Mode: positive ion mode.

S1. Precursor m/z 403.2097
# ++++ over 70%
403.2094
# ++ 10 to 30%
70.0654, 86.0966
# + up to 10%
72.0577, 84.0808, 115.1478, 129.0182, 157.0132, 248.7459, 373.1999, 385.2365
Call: Precursor loses CH2O to 373.1999. Small ions: 115.1478 C8H19+, 86.0966 C5H12N+, 84.0808 C5H10N+, 70.0654 C4H8N+. tR 3.1 min.

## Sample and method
Species: Rattus norvegicus
Acquired on: maXis
This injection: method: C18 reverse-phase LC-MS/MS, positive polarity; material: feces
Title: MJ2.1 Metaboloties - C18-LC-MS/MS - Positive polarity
